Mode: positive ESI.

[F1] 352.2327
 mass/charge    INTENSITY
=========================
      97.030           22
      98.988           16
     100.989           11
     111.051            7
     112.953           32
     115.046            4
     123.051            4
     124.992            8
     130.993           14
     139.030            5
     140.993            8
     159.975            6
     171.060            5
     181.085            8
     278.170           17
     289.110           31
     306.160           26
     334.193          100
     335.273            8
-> The ion is C16H34NO7+. This scan alone may not settle the call. Much of the strong signal is not assigned to this ion. It comes off at 3.1 min.

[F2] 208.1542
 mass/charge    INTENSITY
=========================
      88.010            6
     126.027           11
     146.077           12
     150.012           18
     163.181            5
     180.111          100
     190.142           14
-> Best ion formula, uncertain: C9H22NO4+. This scan alone may not settle the call. Much of the strong signal is not assigned to this ion. It comes off at 3.1 min.

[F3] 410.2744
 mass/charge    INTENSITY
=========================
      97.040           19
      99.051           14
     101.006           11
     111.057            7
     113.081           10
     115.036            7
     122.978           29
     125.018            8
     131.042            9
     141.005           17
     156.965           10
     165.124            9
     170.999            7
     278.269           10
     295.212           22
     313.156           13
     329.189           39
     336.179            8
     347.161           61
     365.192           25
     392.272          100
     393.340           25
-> Best ion formula, uncertain: C19H40NO8+. This scan alone may not settle the call. Much of the strong signal is not assigned to this ion. It comes off at 3.2 min.

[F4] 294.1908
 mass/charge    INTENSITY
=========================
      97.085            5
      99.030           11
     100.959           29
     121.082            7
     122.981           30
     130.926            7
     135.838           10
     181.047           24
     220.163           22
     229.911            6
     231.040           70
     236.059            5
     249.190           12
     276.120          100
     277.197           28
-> Best ion formula, uncertain: C13H28NO6+. This scan alone may not settle the call. Much of the strong signal is not assigned to this ion. It comes off at 3.2 min.

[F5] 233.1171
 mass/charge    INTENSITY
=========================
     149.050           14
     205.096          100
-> The ion is C14H17O3+. This scan alone may not settle the call. Much of the strong signal is not assigned to this ion. It comes off at 3.3 min.

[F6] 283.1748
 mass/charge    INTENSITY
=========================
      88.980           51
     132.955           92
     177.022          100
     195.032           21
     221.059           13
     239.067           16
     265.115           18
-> The ion is C12H27O7+. This scan alone may not settle the call. Much of the strong signal is not assigned to this ion. It comes off at 3.3 min.

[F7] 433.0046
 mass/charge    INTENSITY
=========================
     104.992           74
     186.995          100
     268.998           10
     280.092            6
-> Reads as salt cluster ion (C10H15O10Na6+). (p = 0.87). It comes off at 3.4 min.

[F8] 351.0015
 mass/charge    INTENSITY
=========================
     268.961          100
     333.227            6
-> Reads as salt cluster ion (C8H12O8Na5+). This scan alone may not settle the call. (p = 0.95). It comes off at 3.4 min.

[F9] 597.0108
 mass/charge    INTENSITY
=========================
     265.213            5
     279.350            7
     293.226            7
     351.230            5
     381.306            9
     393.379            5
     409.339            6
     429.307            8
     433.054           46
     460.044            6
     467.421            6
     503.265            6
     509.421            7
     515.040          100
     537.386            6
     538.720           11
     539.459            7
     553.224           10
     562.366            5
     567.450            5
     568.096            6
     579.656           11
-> Reads as salt cluster ion (C14H21O14Na8+). This scan alone may not settle the call. (p = 0.92). It comes off at 3.4 min.

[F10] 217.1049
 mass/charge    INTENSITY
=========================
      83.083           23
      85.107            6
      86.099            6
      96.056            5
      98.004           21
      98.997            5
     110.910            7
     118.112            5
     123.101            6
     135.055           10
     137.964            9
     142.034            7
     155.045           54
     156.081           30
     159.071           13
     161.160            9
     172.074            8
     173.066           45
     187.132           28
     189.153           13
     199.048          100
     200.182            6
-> No formula scored well. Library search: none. It comes off at 3.4 min.

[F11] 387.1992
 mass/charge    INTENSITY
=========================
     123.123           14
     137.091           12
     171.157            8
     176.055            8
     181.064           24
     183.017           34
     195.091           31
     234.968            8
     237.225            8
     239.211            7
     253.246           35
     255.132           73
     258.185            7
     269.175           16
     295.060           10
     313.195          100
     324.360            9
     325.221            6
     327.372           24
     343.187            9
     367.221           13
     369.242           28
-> Best ion formula, uncertain: C17H32NaO8+. This scan alone may not settle the call. Much of the strong signal is not assigned to this ion. It comes off at 3.5 min.

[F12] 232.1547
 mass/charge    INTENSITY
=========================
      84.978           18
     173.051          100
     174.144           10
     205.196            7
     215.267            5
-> Best ion formula, uncertain: C11H22NO4+. This scan alone may not settle the call. Much of the strong signal is not assigned to this ion. It comes off at 3.5 min.

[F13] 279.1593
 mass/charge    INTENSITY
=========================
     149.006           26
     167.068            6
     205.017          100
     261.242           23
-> Best ion formula, uncertain: C16H23O4+. This scan alone may not settle the call. Much of the strong signal is not assigned to this ion. It comes off at 3.6 min.

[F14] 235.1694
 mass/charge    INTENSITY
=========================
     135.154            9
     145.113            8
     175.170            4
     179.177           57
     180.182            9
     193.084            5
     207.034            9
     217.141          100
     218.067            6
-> Best ion formula, uncertain: C15H23O2+. This scan alone may not settle the call. Much of the strong signal is not assigned to this ion. It comes off at 3.6 min.

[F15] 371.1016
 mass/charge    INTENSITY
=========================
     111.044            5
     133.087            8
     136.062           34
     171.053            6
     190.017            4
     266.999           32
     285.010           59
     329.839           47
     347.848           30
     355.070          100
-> Reads as siloxane background ion. (p = 0.95). It comes off at 3.7 min.

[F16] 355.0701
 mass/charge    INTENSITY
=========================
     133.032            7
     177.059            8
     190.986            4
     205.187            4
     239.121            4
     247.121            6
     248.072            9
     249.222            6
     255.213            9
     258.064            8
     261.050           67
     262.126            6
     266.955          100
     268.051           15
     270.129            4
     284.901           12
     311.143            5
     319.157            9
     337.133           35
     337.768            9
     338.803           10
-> Reads as siloxane background ion. This scan alone may not settle the call. (p = 0.93). It comes off at 3.7 min.

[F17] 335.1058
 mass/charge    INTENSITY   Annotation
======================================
     159.958          100
     175.988           53 C4H4N2O4S+•
     203.045            6 C10H7N2O3+
     216.995           33
     317.094           19 C16H17N2O3S+ loss of H2O
-> The ion is C16H19N2O4S+. Likely class: Peptidomimetics. This scan alone may not settle the call. (p = 0.98). It comes off at 3.8 min.

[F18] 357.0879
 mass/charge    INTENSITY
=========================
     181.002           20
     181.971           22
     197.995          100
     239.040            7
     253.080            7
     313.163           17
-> [M+Na]+ of C16H18N2O4S; probably Penicillin G, CC1(C)SC2C(NC(=O)Cc3ccccc3)C(=O)N2C1C(=O)O or a near isomer. Likely class: Peptidomimetics. This scan alone may not settle the call. (p = 0.83). It comes off at 3.9 min.
Ranked candidates for C16H18N2O4S [M+Na]+: Penicillin G, CC1(C)SC2C(NC(=O)Cc3ccccc3)C(=O)N2C1C(=O)O: 0.83; none of these: 0.17

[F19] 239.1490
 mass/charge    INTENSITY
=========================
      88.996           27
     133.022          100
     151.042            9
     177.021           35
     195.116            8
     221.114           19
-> The ion is C10H23O6+. This scan alone may not settle the call. Much of the strong signal is not assigned to this ion. It comes off at 4.0 min.

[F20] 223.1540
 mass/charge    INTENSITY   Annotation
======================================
      89.091            6
     113.044           11
     117.062            9
     123.040           34
     133.018            9
     135.068            5
     147.164           12
     149.081            8 C6H13O4+ loss of C4H10O
     161.120            6
     163.097            9 C7H15O4+ loss of C3H8O
     165.114           11
     177.112           37 C8H17O4+ loss of C2H6O
     179.126            5
     187.189           22
     191.094            4
     195.087            8
     205.143          100 C10H21O4+ loss of H2O
     206.082            5
     207.067           12
-> Best ion formula, uncertain: C10H23O5+. (p = 0.80). It comes off at 4.1 min.

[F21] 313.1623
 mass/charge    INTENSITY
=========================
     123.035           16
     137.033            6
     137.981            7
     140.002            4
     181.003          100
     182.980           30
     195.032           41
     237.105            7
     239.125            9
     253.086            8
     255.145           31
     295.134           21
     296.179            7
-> Best ion formula, uncertain: C14H26NaO6+. This scan alone may not settle the call. Much of the strong signal is not assigned to this ion. It comes off at 4.1 min.

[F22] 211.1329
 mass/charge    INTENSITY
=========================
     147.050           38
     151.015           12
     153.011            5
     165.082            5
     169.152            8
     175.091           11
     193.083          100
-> The ion is C12H19O3+. This scan alone may not settle the call. Much of the strong signal is not assigned to this ion. It comes off at 4.3 min.

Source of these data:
Source: Homo sapiens
Acquired on: LTQ Orbitrap Velos
Method: lipidomics, positive mode
Material: Calu-3 2B4 cells
Time: 0 hours
Treatment: MERS-CoV expressing RFP infection
Data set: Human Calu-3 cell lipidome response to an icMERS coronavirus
